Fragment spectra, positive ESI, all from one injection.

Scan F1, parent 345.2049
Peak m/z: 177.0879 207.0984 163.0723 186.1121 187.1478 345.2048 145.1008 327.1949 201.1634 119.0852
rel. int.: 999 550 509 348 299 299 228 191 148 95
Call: The ion is C21H29O4+. Much of the strong signal is not assigned to this ion. It comes off at 4.2 min.

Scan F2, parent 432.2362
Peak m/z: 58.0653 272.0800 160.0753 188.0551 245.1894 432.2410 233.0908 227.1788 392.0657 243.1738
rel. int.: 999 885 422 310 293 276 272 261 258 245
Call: Tentative composition C24H34NO6+. A better scan would help confirm this. It comes off at 4.2 min.
Peaks: 58.0653: C3H8N+ | 160.0753: C10H10NO+ | 188.0551: C7H10NO5+ | 227.1788: C17H23+ | 243.1738: C17H23O+ (loss of C7H11NO5) | 245.1894: C17H25O+ (loss of C7H9NO5) | 432.2410: C24H34NO6+ (precursor)

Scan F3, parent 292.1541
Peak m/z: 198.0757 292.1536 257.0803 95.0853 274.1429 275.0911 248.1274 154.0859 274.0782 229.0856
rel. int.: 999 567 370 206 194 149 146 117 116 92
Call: Ion C16H22NO4+, likely [M+H]+ of C16H21NO4; structure open. It comes off at 4.2 min.
Peaks: 95.0853: C7H11+ (loss of C9H11NO4) | 154.0859: C8H12NO2+ (loss of C8H10O2) | 198.0757: C9H12NO4+ (loss of C7H10) | 229.0856: C14H13O3+ (loss of C2H9NO) | 248.1274: C14H18NO3+ (loss of C2H4O) | 274.1429: C16H20NO3+ (loss of H2O) | 292.1536: C16H22NO4+ (precursor)

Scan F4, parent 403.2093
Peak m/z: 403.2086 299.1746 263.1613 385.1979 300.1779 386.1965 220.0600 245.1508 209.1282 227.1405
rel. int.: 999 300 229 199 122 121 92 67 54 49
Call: The ion is C21H32NaO6+. A better scan would help confirm this. It comes off at 4.2 min.

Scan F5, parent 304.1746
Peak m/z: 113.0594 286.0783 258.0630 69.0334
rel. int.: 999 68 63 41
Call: Tentative composition C14H26NO6+. It comes off at 4.2 min.
Peaks: 69.0334: C4H5O+ | 113.0594: C6H9O2+ (loss of C8H17NO4)

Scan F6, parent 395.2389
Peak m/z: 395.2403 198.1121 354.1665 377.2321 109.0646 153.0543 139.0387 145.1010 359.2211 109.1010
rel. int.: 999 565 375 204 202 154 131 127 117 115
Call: Ion C20H36NaO6+, likely [M+Na]+ of C20H36O6; structure open. A better scan would help confirm this. It comes off at 4.3 min.
Peaks: 109.0646: C7H9O+ | 109.1010: C8H13+ | 139.0387: C7H7O3+ | 145.1010: C11H13+ | 153.0543: C8H9O3+ | 395.2403: C20H36NaO6+ (precursor)

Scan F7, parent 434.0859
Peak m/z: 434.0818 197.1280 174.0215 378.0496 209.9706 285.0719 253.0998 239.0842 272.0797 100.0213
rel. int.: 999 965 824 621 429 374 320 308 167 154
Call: No annotation. It comes off at 4.3 min.

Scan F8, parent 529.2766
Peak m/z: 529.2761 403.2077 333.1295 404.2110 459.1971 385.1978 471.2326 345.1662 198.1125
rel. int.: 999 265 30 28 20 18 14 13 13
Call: Ion C28H42NaO8+, likely [M+Na]+ of C28H42O8; structure open. It comes off at 4.3 min.
Peaks: 333.1295: C16H22NaO6+ (loss of C12H20O2) | 345.1662: C18H26NaO5+ (loss of C10H16O3) | 385.1978: C21H30NaO5+ (loss of C7H12O3) | 403.2077: C21H32NaO6+ (loss of C7H10O2) | 459.1971: C23H32NaO8+ (loss of C5H10) | 471.2326: C25H36NaO7+ (loss of C3H6O) | 529.2761: C28H42NaO8+ (precursor)

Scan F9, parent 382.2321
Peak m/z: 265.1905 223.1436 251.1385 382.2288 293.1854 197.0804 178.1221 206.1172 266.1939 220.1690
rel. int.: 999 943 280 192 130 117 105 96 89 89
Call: Ranked ion formulas (unconfirmed): C19H32N3O5+ 0.29. It comes off at 4.3 min.

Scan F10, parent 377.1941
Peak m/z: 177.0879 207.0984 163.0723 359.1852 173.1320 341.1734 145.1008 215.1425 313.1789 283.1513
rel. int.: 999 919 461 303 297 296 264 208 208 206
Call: Ion C21H29O6+, likely [M+H]+ of C21H28O6; structure open. A better scan would help confirm this. It comes off at 4.3 min.
Peaks: 145.1008: C11H13+ | 173.1320: C13H17+ | 215.1425: C15H19O+ (loss of C6H10O5) | 313.1789: C20H25O3+ (loss of CH2O2 + H2O) | 341.1734: C21H25O4+ (loss of 2 H2O) | 359.1852: C21H27O5+ (loss of H2O)
Structure candidates for C21H28O6 [M+H]+, most likely first: CC1CC2=C(CC3C(C)(CCC4(O)C(C)(C)C5OC5C(=O)C34C)O2)C(=O)O1 14% | CC(=CCCC(C)C1=CCC2(C)OC3=C(CC12)C(=O)C(O)CC3O)C(=O)O (in silico) 3% | other 83%

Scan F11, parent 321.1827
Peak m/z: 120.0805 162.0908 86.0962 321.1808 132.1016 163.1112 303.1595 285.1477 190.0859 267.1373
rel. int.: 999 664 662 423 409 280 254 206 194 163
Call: Ion C17H25N2O4+, likely [M+H]+ of C17H24N2O4; structure open. It comes off at 4.3 min.
Peaks: 86.0962: C5H12N+ | 120.0805: C8H10N+ | 132.1016: C6H14NO2+ (loss of C11H11NO2) | 162.0908: C10H12NO+ (loss of C7H13NO3) | 163.1112: C11H15O+ (loss of C6H10N2O3) | 190.0859: C11H12NO2+ (loss of C6H13NO2) | 321.1808: C17H25N2O4+ (precursor)

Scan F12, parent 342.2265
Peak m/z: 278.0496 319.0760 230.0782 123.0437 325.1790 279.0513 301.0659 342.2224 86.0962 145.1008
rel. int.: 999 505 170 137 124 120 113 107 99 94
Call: The ion is C18H32NO5+. A better scan would help confirm this. Much of the strong signal is not assigned to this ion. It comes off at 4.3 min.

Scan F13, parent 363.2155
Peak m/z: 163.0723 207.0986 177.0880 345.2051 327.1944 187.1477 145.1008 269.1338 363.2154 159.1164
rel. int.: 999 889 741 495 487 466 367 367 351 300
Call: Ion C21H31O5+, likely [M+H]+ of C21H30O5; structure open. It comes off at 4.3 min.
Peaks: 145.1008: C11H13+ | 159.1164: C12H15+ | 187.1477: C14H19+ (loss of C7H12O5) | 327.1944: C21H27O3+ (loss of 2 H2O) | 345.2051: C21H29O4+ (loss of H2O) | 363.2154: C21H31O5+ (precursor)

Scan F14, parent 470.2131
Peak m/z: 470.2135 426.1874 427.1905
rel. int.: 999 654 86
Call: Ion C24H33NNaO7+, likely [M+Na]+ of C24H33NO7; structure open. It comes off at 4.3 min.
Peaks: 426.1874: C22H29NNaO6+ (loss of C2H4O) | 470.2135: C24H33NNaO7+ (precursor)

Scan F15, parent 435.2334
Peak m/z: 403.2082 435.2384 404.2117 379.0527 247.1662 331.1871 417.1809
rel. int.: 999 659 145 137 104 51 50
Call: Precursor loses CH4O to 403.2082. Ranked ion formulas (unconfirmed): C22H36NaO7+ 0.09. It comes off at 4.3 min.

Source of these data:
Organism or sample type: Alternaria
Mass spectrometer: Q Exactive
Method: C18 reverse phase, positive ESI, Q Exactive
Time: 3 weeks
Material: fungal culture extract
Extract: ethyl acetate
Data set: Chemical and Genetic Fungal Diversity
Keywords: LCMS, ALTERNARIA
